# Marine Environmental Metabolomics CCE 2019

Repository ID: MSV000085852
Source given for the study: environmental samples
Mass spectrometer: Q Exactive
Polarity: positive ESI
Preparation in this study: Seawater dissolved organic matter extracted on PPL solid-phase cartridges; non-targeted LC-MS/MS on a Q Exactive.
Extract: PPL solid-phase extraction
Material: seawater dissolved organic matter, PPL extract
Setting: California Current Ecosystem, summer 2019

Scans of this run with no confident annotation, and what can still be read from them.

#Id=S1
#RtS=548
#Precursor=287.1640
peak_mz=287.1640 | height=100.0 | annotation=precursor; peak_mz=269.1540 | height=36.9 | annotation=C18H21O2+; peak_mz=269.1273 | height=14.5; peak_mz=245.1533 | height=14.9 | annotation=C16H21O2+; peak_mz=241.1578 | height=32.7;
peak_mz=231.1020 | height=15.8 | annotation=C14H15O3+; peak_mz=227.1432 | height=30.1 | annotation=C16H19O+; peak_mz=227.1070 | height=15.3 | annotation=C15H15O2+; peak_mz=203.1062 | height=16.6 | annotation=C13H15O2+; peak_mz=199.1483 | height=15.6 | annotation=C15H19+;
peak_mz=199.1113 | height=16.4 | annotation=C14H15O+; peak_mz=185.1322 | height=14.3 | annotation=C14H17+; peak_mz=185.0961 | height=16.0 | annotation=C13H13O+; peak_mz=173.1321 | height=16.3 | annotation=C13H17+; peak_mz=171.1169 | height=21.0 | annotation=C13H15+;
peak_mz=159.1168 | height=19.8; peak_mz=157.1014 | height=19.4; peak_mz=145.1014 | height=25.0; peak_mz=143.0855 | height=14.1 | annotation=C11H11+; peak_mz=133.1012 | height=14.3;
peak_mz=131.0856 | height=19.0 | annotation=C10H11+; peak_mz=121.1016 | height=19.7; peak_mz=119.0859 | height=20.1 | annotation=C9H11+; peak_mz=107.0859 | height=18.6 | annotation=C8H11+; peak_mz=105.0702 | height=16.3 | annotation=C8H9+;
peak_mz=97.0653 | height=21.6 | annotation=C6H9O+; peak_mz=95.0861 | height=20.2 | annotation=C7H11+; peak_mz=93.0705 | height=16.9 | annotation=C7H9+
//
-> The ion is C18H23O3+. A better scan would help confirm this.

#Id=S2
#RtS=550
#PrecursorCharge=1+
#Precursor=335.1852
peak_mz=335.1845 | height=74.0 | annotation=precursor; peak_mz=317.2114 | height=52.4; peak_mz=317.1746 | height=74.7 | annotation=C19H25O4+; peak_mz=317.1331 | height=75.0; peak_mz=299.2006 | height=41.6;
peak_mz=289.1799 | height=42.5 | annotation=C18H25O3+; peak_mz=286.0894 | height=42.6; peak_mz=275.1213 | height=93.4; peak_mz=271.1693 | height=48.7 | annotation=C18H23O2+; peak_mz=262.0904 | height=74.8;
peak_mz=257.1539 | height=42.3 | annotation=C17H21O2+; peak_mz=235.0902 | height=100.0; peak_mz=175.1116 | height=42.5 | annotation=C12H15O+; peak_mz=173.1323 | height=43.2 | annotation=C13H17+; peak_mz=171.1169 | height=43.6 | annotation=C13H15+;
peak_mz=159.1168 | height=54.2; peak_mz=147.1170 | height=42.6 | annotation=C11H15+; peak_mz=145.1013 | height=54.4; peak_mz=135.0807 | height=41.8; peak_mz=133.1013 | height=46.0;
peak_mz=123.0807 | height=42.7 | annotation=C8H11O+; peak_mz=121.1013 | height=47.1; peak_mz=119.0857 | height=54.8 | annotation=C9H11+; peak_mz=109.1016 | height=56.2 | annotation=C8H13+; peak_mz=107.0860 | height=60.5 | annotation=C8H11+;
peak_mz=105.0703 | height=43.1 | annotation=C8H9+; peak_mz=95.0862 | height=50.1 | annotation=C7H11+; peak_mz=81.0705 | height=45.9 | annotation=C6H9+
//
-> Best ion formula, uncertain: C19H27O5+.

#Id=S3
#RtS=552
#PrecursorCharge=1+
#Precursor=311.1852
peak_mz=293.1743 | height=5.3; peak_mz=255.1222 | height=12.4; peak_mz=237.1117 | height=71.2 | annotation=C13H17O4+; peak_mz=209.1169 | height=100.0 | annotation=C12H17O3+; peak_mz=191.1064 | height=5.4 | annotation=C12H15O2+;
peak_mz=181.0492 | height=4.8 | annotation=C9H9O4+; peak_mz=153.0544 | height=10.4 | annotation=C8H9O3+; peak_mz=111.0442 | height=5.4 | annotation=C6H7O2+
//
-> Ion C17H27O5+, likely [M+H]+ of C17H26O5; structure open.

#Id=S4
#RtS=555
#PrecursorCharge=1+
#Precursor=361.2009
peak_mz=361.1999 | height=100.0 | annotation=precursor; peak_mz=343.2273 | height=25.2; peak_mz=343.1902 | height=61.3; peak_mz=343.1530 | height=27.7; peak_mz=329.1741 | height=25.6;
peak_mz=315.1954 | height=31.7 | annotation=C20H27O3+; peak_mz=315.1593 | height=30.4 | annotation=C19H23O4+; peak_mz=301.1802 | height=24.8 | annotation=C19H25O3+; peak_mz=297.1849 | height=29.3 | annotation=C20H25O2+; peak_mz=283.1690 | height=34.9 | annotation=C19H23O2+;
peak_mz=227.1064 | height=25.4 | annotation=C15H15O2+; peak_mz=219.1375 | height=38.5; peak_mz=173.0964 | height=26.2; peak_mz=171.1167 | height=32.8 | annotation=C13H15+; peak_mz=161.0961 | height=24.8;
peak_mz=159.1168 | height=31.0; peak_mz=157.1012 | height=34.3; peak_mz=145.1008 | height=24.7; peak_mz=135.0807 | height=25.3; peak_mz=133.1012 | height=39.0;
peak_mz=121.1014 | height=28.4; peak_mz=119.0856 | height=39.4 | annotation=C9H11+; peak_mz=109.1015 | height=25.4 | annotation=C8H13+; peak_mz=109.0652 | height=28.7 | annotation=C7H9O+; peak_mz=107.0860 | height=48.5 | annotation=C8H11+;
peak_mz=105.0702 | height=33.9 | annotation=C8H9+; peak_mz=95.0860 | height=33.8 | annotation=C7H11+; peak_mz=81.0705 | height=31.9 | annotation=C6H9+
//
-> The ion is C21H29O5+.

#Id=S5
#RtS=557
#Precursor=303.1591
peak_mz=303.1594 | height=100.0 | annotation=precursor; peak_mz=285.1851 | height=57.8; peak_mz=285.1491 | height=40.4 | annotation=C18H21O3+; peak_mz=257.1541 | height=52.8 | annotation=C17H21O2+; peak_mz=243.1377 | height=30.4 | annotation=C16H19O2+;
peak_mz=229.1221 | height=21.5 | annotation=C15H17O2+; peak_mz=225.1277 | height=21.1 | annotation=C16H17O+; peak_mz=211.1483 | height=20.3 | annotation=C16H19+; peak_mz=197.1329 | height=29.4 | annotation=C15H17+; peak_mz=187.1114 | height=20.2 | annotation=C13H15O+;
peak_mz=183.1169 | height=24.8 | annotation=C14H15+; peak_mz=175.1120 | height=19.1 | annotation=C12H15O+; peak_mz=173.0962 | height=20.3; peak_mz=171.1168 | height=27.9 | annotation=C13H15+; peak_mz=169.1011 | height=20.0 | annotation=C13H13+;
peak_mz=159.1169 | height=30.9; peak_mz=157.1014 | height=26.0; peak_mz=149.0598 | height=33.9 | annotation=C9H9O2+; peak_mz=145.1011 | height=23.8; peak_mz=133.1014 | height=26.1;
peak_mz=121.1012 | height=21.8; peak_mz=121.0650 | height=33.2 | annotation=C8H9O+; peak_mz=119.0857 | height=23.9 | annotation=C9H11+; peak_mz=107.0859 | height=31.7 | annotation=C8H11+; peak_mz=105.0703 | height=21.0 | annotation=C8H9+;
peak_mz=95.0860 | height=28.0 | annotation=C7H11+; peak_mz=93.0704 | height=26.3 | annotation=C7H9+; peak_mz=81.0705 | height=22.6 | annotation=C6H9+
//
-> The ion is C18H23O4+.

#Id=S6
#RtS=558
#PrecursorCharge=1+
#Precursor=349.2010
peak_mz=349.2009 | height=100.0 | annotation=precursor; peak_mz=331.1902 | height=86.1; peak_mz=313.1798 | height=42.7 | annotation=C20H25O3+; peak_mz=303.1956 | height=49.9 | annotation=C19H27O3+; peak_mz=285.1851 | height=54.2 | annotation=C19H25O2+;
peak_mz=271.1697 | height=43.2 | annotation=C18H23O2+; peak_mz=257.1537 | height=54.0 | annotation=C17H21O2+; peak_mz=229.1228 | height=32.7 | annotation=C15H17O2+; peak_mz=189.1276 | height=32.8 | annotation=C13H17O+; peak_mz=187.1124 | height=38.4 | annotation=C13H15O+;
peak_mz=173.1325 | height=36.4 | annotation=C13H17+; peak_mz=173.0960 | height=35.3; peak_mz=171.1169 | height=44.2 | annotation=C13H15+; peak_mz=159.1167 | height=40.6; peak_mz=157.1011 | height=46.8;
peak_mz=151.0750 | height=33.8 | annotation=C9H11O2+; peak_mz=145.1015 | height=44.2; peak_mz=135.0807 | height=41.6; peak_mz=133.1013 | height=43.6; peak_mz=131.0858 | height=32.2 | annotation=C10H11+;
peak_mz=121.1015 | height=39.6; peak_mz=119.0858 | height=48.2 | annotation=C9H11+; peak_mz=109.1015 | height=38.7 | annotation=C8H13+; peak_mz=107.0860 | height=61.0 | annotation=C8H11+; peak_mz=105.0702 | height=39.0 | annotation=C8H9+;
peak_mz=95.0861 | height=47.9 | annotation=C7H11+; peak_mz=93.0704 | height=42.6 | annotation=C7H9+; peak_mz=81.0705 | height=38.4 | annotation=C6H9+
//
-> Ion C20H29O5+, likely [M+H]+ of C20H28O5; structure open.

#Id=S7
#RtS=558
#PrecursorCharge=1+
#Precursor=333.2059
peak_mz=333.2065 | height=79.7 | annotation=precursor; peak_mz=315.1956 | height=53.8 | annotation=C20H27O3+; peak_mz=315.1588 | height=24.5; peak_mz=297.1853 | height=24.9 | annotation=C20H25O2+; peak_mz=287.2005 | height=35.1 | annotation=C19H27O2+;
peak_mz=273.1838 | height=20.2; peak_mz=273.1500 | height=19.2 | annotation=C17H21O3+; peak_mz=269.1890 | height=21.0; peak_mz=213.1272 | height=21.2 | annotation=C15H17O+; peak_mz=187.1119 | height=19.7 | annotation=C13H15O+;
peak_mz=185.1327 | height=19.8 | annotation=C14H17+; peak_mz=173.1325 | height=24.2 | annotation=C13H17+; peak_mz=171.1170 | height=28.5 | annotation=C13H15+; peak_mz=159.1167 | height=27.9; peak_mz=157.1013 | height=24.5;
peak_mz=145.1013 | height=27.0; peak_mz=133.1012 | height=24.5; peak_mz=131.0857 | height=20.9 | annotation=C10H11+; peak_mz=121.1013 | height=30.6; peak_mz=119.0858 | height=28.6 | annotation=C9H11+;
peak_mz=109.1016 | height=22.4 | annotation=C8H13+; peak_mz=107.0860 | height=27.6 | annotation=C8H11+; peak_mz=105.0703 | height=21.7 | annotation=C8H9+; peak_mz=98.9846 | height=100.0; peak_mz=95.0860 | height=25.7 | annotation=C7H11+;
peak_mz=95.0498 | height=20.2 | annotation=C6H7O+; peak_mz=93.0705 | height=21.3 | annotation=C7H9+; peak_mz=81.0704 | height=20.6 | annotation=C6H9+
//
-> The ion is C20H29O4+.

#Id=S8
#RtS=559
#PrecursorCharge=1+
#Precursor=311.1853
peak_mz=311.1899 | height=7.6; peak_mz=293.1737 | height=9.1; peak_mz=255.1203 | height=6.3; peak_mz=251.1641 | height=100.0 | annotation=C15H23O3+; peak_mz=237.1115 | height=40.6;
peak_mz=219.1373 | height=11.1; peak_mz=209.1171 | height=53.9 | annotation=C12H17O3+; peak_mz=207.1376 | height=30.3 | annotation=C13H19O2+; peak_mz=187.1116 | height=5.8; peak_mz=179.1431 | height=23.3 | annotation=C12H19O+;
peak_mz=163.1120 | height=5.7 | annotation=C11H15O+; peak_mz=161.1329 | height=6.1 | annotation=C12H17+; peak_mz=159.1173 | height=6.4; peak_mz=153.0546 | height=8.3 | annotation=C8H9O3+; peak_mz=149.0964 | height=7.5 | annotation=C10H13O+;
peak_mz=145.1013 | height=7.6; peak_mz=133.1015 | height=6.9; peak_mz=123.0807 | height=13.9 | annotation=C8H11O+; peak_mz=121.1014 | height=9.0; peak_mz=119.0858 | height=8.7 | annotation=C9H11+;
peak_mz=109.1015 | height=6.7 | annotation=C8H13+; peak_mz=109.0652 | height=10.2 | annotation=C7H9O+; peak_mz=107.0859 | height=10.2 | annotation=C8H11+; peak_mz=105.0703 | height=6.7 | annotation=C8H9+; peak_mz=95.0859 | height=8.2 | annotation=C7H11+;
peak_mz=93.0703 | height=7.2 | annotation=C7H9+; peak_mz=91.0548 | height=6.4 | annotation=C7H7+; peak_mz=81.0705 | height=6.4 | annotation=C6H9+
//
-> Ion C17H27O5+, likely [M+H]+ of C17H26O5; structure open.

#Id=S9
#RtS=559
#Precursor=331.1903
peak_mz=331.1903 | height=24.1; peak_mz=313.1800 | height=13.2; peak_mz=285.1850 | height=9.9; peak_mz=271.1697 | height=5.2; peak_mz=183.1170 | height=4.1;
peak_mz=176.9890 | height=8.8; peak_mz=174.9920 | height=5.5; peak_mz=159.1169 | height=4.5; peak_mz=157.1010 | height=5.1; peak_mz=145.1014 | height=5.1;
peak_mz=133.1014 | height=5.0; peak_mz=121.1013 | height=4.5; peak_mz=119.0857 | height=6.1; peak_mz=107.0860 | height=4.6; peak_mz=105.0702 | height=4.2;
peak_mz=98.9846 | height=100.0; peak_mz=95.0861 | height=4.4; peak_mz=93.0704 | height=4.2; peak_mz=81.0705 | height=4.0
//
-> The ion is C20H27O4+. Some main peaks are unassigned, so the spectrum may be mixed.

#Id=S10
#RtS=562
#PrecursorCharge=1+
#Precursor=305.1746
peak_mz=305.1748 | height=100.0 | annotation=precursor; peak_mz=287.2013 | height=59.1; peak_mz=287.1645 | height=66.1 | annotation=C18H23O3+; peak_mz=273.1255 | height=66.2; peak_mz=259.1695 | height=52.4 | annotation=C17H23O2+;
peak_mz=245.1534 | height=34.9 | annotation=C16H21O2+; peak_mz=241.1585 | height=28.0 | annotation=C17H21O+; peak_mz=199.1479 | height=25.0 | annotation=C15H19+; peak_mz=185.1326 | height=29.7 | annotation=C14H17+; peak_mz=173.1324 | height=28.4 | annotation=C13H17+;
peak_mz=171.1170 | height=29.9 | annotation=C13H15+; peak_mz=161.0960 | height=25.1; peak_mz=159.1169 | height=38.1; peak_mz=157.1011 | height=37.7; peak_mz=151.1118 | height=37.6 | annotation=C10H15O+;
peak_mz=149.0960 | height=25.3 | annotation=C10H13O+; peak_mz=145.1009 | height=31.0; peak_mz=133.1013 | height=38.8; peak_mz=121.1015 | height=26.6; peak_mz=119.0856 | height=32.2 | annotation=C9H11+;
peak_mz=109.1014 | height=31.4 | annotation=C8H13+; peak_mz=109.0652 | height=32.6 | annotation=C7H9O+; peak_mz=107.0860 | height=47.6 | annotation=C8H11+; peak_mz=105.0106 | height=63.5; peak_mz=97.0653 | height=29.7 | annotation=C6H9O+;
peak_mz=95.0860 | height=48.7 | annotation=C7H11+; peak_mz=93.0704 | height=27.7 | annotation=C7H9+; peak_mz=81.0706 | height=33.8 | annotation=C6H9+
//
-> The ion is C18H25O4+.

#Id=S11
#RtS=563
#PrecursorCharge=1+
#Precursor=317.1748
peak_mz=317.1745 | height=100.0 | annotation=precursor; peak_mz=299.2007 | height=38.8; peak_mz=299.1642 | height=47.6 | annotation=C19H23O3+; peak_mz=271.1695 | height=39.6 | annotation=C18H23O2+; peak_mz=257.1538 | height=26.0 | annotation=C17H21O2+;
peak_mz=253.1588 | height=18.7 | annotation=C18H21O+; peak_mz=243.1379 | height=21.5 | annotation=C16H19O2+; peak_mz=215.1429 | height=18.9 | annotation=C15H19O+; peak_mz=215.1064 | height=18.8 | annotation=C14H15O2+; peak_mz=211.1478 | height=19.2 | annotation=C16H19+;
peak_mz=197.1328 | height=23.2 | annotation=C15H17+; peak_mz=171.1167 | height=27.1 | annotation=C13H15+; peak_mz=169.1013 | height=18.8 | annotation=C13H13+; peak_mz=161.0962 | height=20.9; peak_mz=159.1169 | height=22.0;
peak_mz=157.1013 | height=24.5; peak_mz=145.1012 | height=24.1; peak_mz=133.1012 | height=22.2; peak_mz=121.1015 | height=23.5; peak_mz=119.0858 | height=25.1 | annotation=C9H11+;
peak_mz=111.0444 | height=24.7 | annotation=C6H7O2+; peak_mz=109.1015 | height=18.5 | annotation=C8H13+; peak_mz=107.0858 | height=29.6 | annotation=C8H11+; peak_mz=105.0703 | height=21.2 | annotation=C8H9+; peak_mz=101.0602 | height=25.3 | annotation=C5H9O2+;
peak_mz=95.0861 | height=19.4 | annotation=C7H11+; peak_mz=93.0704 | height=20.3 | annotation=C7H9+; peak_mz=81.0706 | height=22.3 | annotation=C6H9+
//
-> Ion C19H25O4+, likely [M+H]+ of C19H24O4; structure open.

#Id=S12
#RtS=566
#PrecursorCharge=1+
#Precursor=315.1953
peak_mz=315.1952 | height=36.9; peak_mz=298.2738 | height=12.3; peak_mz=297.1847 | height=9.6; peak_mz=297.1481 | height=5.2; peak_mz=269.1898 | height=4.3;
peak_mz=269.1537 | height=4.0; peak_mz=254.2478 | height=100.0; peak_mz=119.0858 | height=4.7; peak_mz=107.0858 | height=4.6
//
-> Best ion formula, uncertain: C20H27O3+. Some main peaks are unassigned, so the spectrum may be mixed.

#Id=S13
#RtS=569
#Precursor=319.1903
peak_mz=319.1901 | height=71.7 | annotation=precursor; peak_mz=301.2166 | height=100.0; peak_mz=301.1801 | height=52.7 | annotation=C19H25O3+; peak_mz=287.1644 | height=24.1 | annotation=C18H23O3+; peak_mz=273.1851 | height=37.7 | annotation=C18H25O2+;
peak_mz=259.1697 | height=24.7 | annotation=C17H23O2+; peak_mz=245.1538 | height=41.9 | annotation=C16H21O2+; peak_mz=191.1431 | height=36.2 | annotation=C13H19O+; peak_mz=173.1326 | height=51.7 | annotation=C13H17+; peak_mz=171.1168 | height=25.1 | annotation=C13H15+;
peak_mz=165.0911 | height=24.6 | annotation=C10H13O2+; peak_mz=163.1118 | height=26.7 | annotation=C11H15O+; peak_mz=161.0962 | height=24.4; peak_mz=159.1169 | height=27.8; peak_mz=157.1012 | height=22.6;
peak_mz=147.1169 | height=24.7 | annotation=C11H15+; peak_mz=145.1012 | height=37.5; peak_mz=135.0807 | height=29.1; peak_mz=133.1013 | height=30.1; peak_mz=121.1014 | height=56.0;
peak_mz=119.0858 | height=34.2 | annotation=C9H11+; peak_mz=109.1014 | height=39.1 | annotation=C8H13+; peak_mz=109.0653 | height=24.9 | annotation=C7H9O+; peak_mz=107.0860 | height=40.0 | annotation=C8H11+; peak_mz=105.0703 | height=22.0 | annotation=C8H9+;
peak_mz=95.0860 | height=30.4 | annotation=C7H11+; peak_mz=93.0705 | height=24.4 | annotation=C7H9+; peak_mz=81.0705 | height=33.5 | annotation=C6H9+
//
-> The ion is C19H27O4+.

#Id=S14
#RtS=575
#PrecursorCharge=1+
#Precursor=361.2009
peak_mz=361.1999 | height=100.0 | annotation=precursor; peak_mz=343.2272 | height=35.8; peak_mz=343.1901 | height=43.8; peak_mz=329.1754 | height=25.1 | annotation=C20H25O4+; peak_mz=315.1960 | height=26.8 | annotation=C20H27O3+;
peak_mz=301.1805 | height=27.4 | annotation=C19H25O3+; peak_mz=283.1697 | height=25.8 | annotation=C19H23O2+; peak_mz=269.1539 | height=25.9 | annotation=C18H21O2+; peak_mz=197.1330 | height=24.7 | annotation=C15H17+; peak_mz=185.1325 | height=25.5 | annotation=C14H17+;
peak_mz=183.1170 | height=27.5 | annotation=C14H15+; peak_mz=173.1327 | height=27.9 | annotation=C13H17+; peak_mz=173.0963 | height=26.9; peak_mz=171.1171 | height=30.1 | annotation=C13H15+; peak_mz=161.0961 | height=26.8;
peak_mz=159.1169 | height=35.4; peak_mz=157.1015 | height=26.6; peak_mz=145.1016 | height=31.7; peak_mz=133.1013 | height=41.4; peak_mz=121.1014 | height=35.1;
peak_mz=119.0858 | height=34.3 | annotation=C9H11+; peak_mz=109.1012 | height=28.5 | annotation=C8H13+; peak_mz=109.0653 | height=24.9 | annotation=C7H9O+; peak_mz=107.0860 | height=38.7 | annotation=C8H11+; peak_mz=105.0705 | height=25.4 | annotation=C8H9+;
peak_mz=95.0862 | height=28.4 | annotation=C7H11+; peak_mz=93.0704 | height=39.3 | annotation=C7H9+; peak_mz=81.0706 | height=27.9 | annotation=C6H9+
//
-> The ion is C21H29O5+.
Candidates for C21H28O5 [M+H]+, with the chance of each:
- Cortisone, CC12CCC(=O)C=C1CCC1C2C(=O)CC2(C)C1CCC2(O)C(=O)CO: 12%
- other: 88%

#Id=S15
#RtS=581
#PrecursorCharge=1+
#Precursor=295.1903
peak_mz=277.1808 | height=34.0 | annotation=C17H25O3+; peak_mz=221.1346 | height=100.0; peak_mz=221.1166 | height=26.5; peak_mz=203.1065 | height=24.7; peak_mz=193.1229 | height=41.1 | annotation=C12H17O2+;
peak_mz=175.1120 | height=45.5 | annotation=C12H15O+; peak_mz=163.1113 | height=25.6 | annotation=C11H15O+; peak_mz=161.0962 | height=23.0; peak_mz=159.1167 | height=31.7; peak_mz=157.1010 | height=30.9;
peak_mz=149.0967 | height=23.6 | annotation=C10H13O+; peak_mz=147.1172 | height=34.0 | annotation=C11H15+; peak_mz=145.1013 | height=26.7; peak_mz=135.1169 | height=24.2 | annotation=C10H15+; peak_mz=133.1014 | height=56.2;
peak_mz=131.0860 | height=36.4 | annotation=C10H11+; peak_mz=123.0806 | height=28.1 | annotation=C8H11O+; peak_mz=121.1014 | height=42.9; peak_mz=119.0859 | height=46.0 | annotation=C9H11+; peak_mz=109.1017 | height=33.8 | annotation=C8H13+;
peak_mz=109.0652 | height=29.7 | annotation=C7H9O+; peak_mz=107.0858 | height=51.1 | annotation=C8H11+; peak_mz=105.0702 | height=30.6 | annotation=C8H9+; peak_mz=95.0860 | height=47.4 | annotation=C7H11+; peak_mz=95.0496 | height=26.5 | annotation=C6H7O+;
peak_mz=93.0704 | height=35.5 | annotation=C7H9+; peak_mz=85.0291 | height=23.8 | annotation=C4H5O2+; peak_mz=81.0704 | height=44.5 | annotation=C6H9+
//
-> Ion C17H27O4+, likely [M+H]+ of C17H26O4; structure open.

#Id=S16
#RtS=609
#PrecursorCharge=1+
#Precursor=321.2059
peak_mz=321.2052 | height=32.3 | annotation=precursor; peak_mz=303.2320 | height=34.4; peak_mz=303.1957 | height=13.5 | annotation=C19H27O3+; peak_mz=289.1798 | height=17.1 | annotation=C18H25O3+; peak_mz=285.1123 | height=100.0;
peak_mz=271.0969 | height=15.4; peak_mz=270.0887 | height=22.1; peak_mz=247.1695 | height=16.3 | annotation=C16H23O2+; peak_mz=219.1379 | height=22.5 | annotation=C14H19O2+; peak_mz=207.1380 | height=13.3 | annotation=C13H19O2+;
peak_mz=173.1325 | height=14.7 | annotation=C13H17+; peak_mz=167.0341 | height=14.7 | annotation=C8H7O4+; peak_mz=159.1169 | height=19.8; peak_mz=151.0753 | height=15.2 | annotation=C9H11O2+; peak_mz=147.1170 | height=15.6 | annotation=C11H15+;
peak_mz=145.1013 | height=17.3; peak_mz=137.0963 | height=13.3 | annotation=C9H13O+; peak_mz=133.1012 | height=17.3; peak_mz=123.1170 | height=13.6 | annotation=C9H15+; peak_mz=123.0809 | height=15.2 | annotation=C8H11O+;
peak_mz=121.1014 | height=20.8; peak_mz=119.0859 | height=25.7 | annotation=C9H11+; peak_mz=109.1015 | height=30.8 | annotation=C8H13+; peak_mz=109.0650 | height=13.8 | annotation=C7H9O+; peak_mz=107.0860 | height=21.0 | annotation=C8H11+;
peak_mz=95.0861 | height=27.9 | annotation=C7H11+; peak_mz=93.0704 | height=19.5 | annotation=C7H9+; peak_mz=81.0705 | height=20.3 | annotation=C6H9+
//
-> The ion is C19H29O4+.

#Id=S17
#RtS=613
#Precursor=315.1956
peak_mz=315.1959 | height=100.0 | annotation=precursor; peak_mz=298.2455 | height=21.2; peak_mz=297.1855 | height=44.1 | annotation=C20H25O2+; peak_mz=280.2353 | height=50.4; peak_mz=269.1906 | height=45.1 | annotation=C19H25O+;
peak_mz=255.1749 | height=24.4 | annotation=C18H23O+; peak_mz=227.1428 | height=16.1 | annotation=C16H19O+; peak_mz=213.1282 | height=16.0 | annotation=C15H17O+; peak_mz=201.1278 | height=17.7 | annotation=C14H17O+; peak_mz=199.1120 | height=14.5 | annotation=C14H15O+;
peak_mz=187.1116 | height=30.4 | annotation=C13H15O+; peak_mz=173.1324 | height=16.7 | annotation=C13H17+; peak_mz=171.1169 | height=17.3 | annotation=C13H15+; peak_mz=159.1170 | height=20.1; peak_mz=157.1013 | height=16.0;
peak_mz=149.0964 | height=15.6 | annotation=C10H13O+; peak_mz=145.1012 | height=21.7; peak_mz=137.0964 | height=15.4 | annotation=C9H13O+; peak_mz=135.0805 | height=32.6; peak_mz=133.1013 | height=25.1;
peak_mz=121.1015 | height=21.4; peak_mz=119.0858 | height=20.1 | annotation=C9H11+; peak_mz=109.1016 | height=37.7 | annotation=C8H13+; peak_mz=107.0860 | height=29.0 | annotation=C8H11+; peak_mz=105.0703 | height=14.8 | annotation=C8H9+;
peak_mz=95.0861 | height=26.2 | annotation=C7H11+; peak_mz=93.0702 | height=17.1 | annotation=C7H9+; peak_mz=81.0705 | height=21.9 | annotation=C6H9+
//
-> The ion is C20H27O3+.

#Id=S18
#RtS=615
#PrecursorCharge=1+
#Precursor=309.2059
peak_mz=309.2100 | height=7.6 | annotation=precursor; peak_mz=291.1373 | height=4.2; peak_mz=281.2109 | height=12.0 | annotation=C17H29O3+; peak_mz=277.1799 | height=5.8 | annotation=C17H25O3+; peak_mz=253.1432 | height=20.5 | annotation=C14H21O4+;
peak_mz=249.1847 | height=15.1 | annotation=C16H25O2+; peak_mz=239.1272 | height=4.3; peak_mz=221.1171 | height=94.5 | annotation=C13H17O3+; peak_mz=203.1066 | height=13.5; peak_mz=197.0809 | height=4.7 | annotation=C10H13O4+;
peak_mz=193.1222 | height=32.6 | annotation=C12H17O2+; peak_mz=179.1065 | height=9.3 | annotation=C11H15O2+; peak_mz=175.1117 | height=37.3 | annotation=C12H15O+; peak_mz=165.0546 | height=17.6 | annotation=C9H9O3+; peak_mz=161.0960 | height=12.9;
peak_mz=151.1117 | height=4.3 | annotation=C10H15O+; peak_mz=147.1167 | height=6.5 | annotation=C11H15+; peak_mz=137.0597 | height=10.0 | annotation=C8H9O2+; peak_mz=133.1012 | height=14.7; peak_mz=133.0649 | height=8.7 | annotation=C9H9O+;
peak_mz=119.0857 | height=6.8 | annotation=C9H11+; peak_mz=115.0392 | height=100.0 | annotation=C5H7O3+; peak_mz=87.0446 | height=17.0 | annotation=C4H7O2+; peak_mz=85.0289 | height=80.5 | annotation=C4H5O2+; peak_mz=83.0860 | height=5.6 | annotation=C6H11+
//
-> Ion C18H29O4+, likely [M+H]+ of C18H28O4; structure open.

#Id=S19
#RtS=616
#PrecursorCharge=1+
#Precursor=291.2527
peak_mz=273.1849 | height=59.4; peak_mz=259.1694 | height=25.5; peak_mz=235.0962 | height=43.8; peak_mz=231.1741 | height=22.2; peak_mz=213.1632 | height=25.3;
peak_mz=203.0889 | height=32.8; peak_mz=175.1117 | height=20.3; peak_mz=173.1324 | height=25.5; peak_mz=171.1166 | height=27.0; peak_mz=159.1169 | height=21.1;
peak_mz=157.1015 | height=25.3; peak_mz=147.1169 | height=21.1 | annotation=C11H15+; peak_mz=145.1011 | height=23.0; peak_mz=135.1167 | height=20.9 | annotation=C10H15+; peak_mz=133.1012 | height=25.4;
peak_mz=133.0647 | height=27.2; peak_mz=121.1013 | height=34.9; peak_mz=119.0860 | height=33.2 | annotation=C9H11+; peak_mz=117.0549 | height=100.0 | annotation=C5H9O3+; peak_mz=109.1016 | height=26.8 | annotation=C8H13+;
peak_mz=109.0652 | height=26.4 | annotation=C7H9O+; peak_mz=107.0860 | height=28.1 | annotation=C8H11+; peak_mz=105.0702 | height=22.6 | annotation=C8H9+; peak_mz=99.0445 | height=51.8 | annotation=C5H7O2+; peak_mz=95.0860 | height=34.4 | annotation=C7H11+;
peak_mz=93.0704 | height=22.8 | annotation=C7H9+; peak_mz=89.0602 | height=32.5; peak_mz=81.0704 | height=24.6 | annotation=C6H9+
//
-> Ion C16H35O4+, likely [M+H]+ of C16H34O4; structure open.
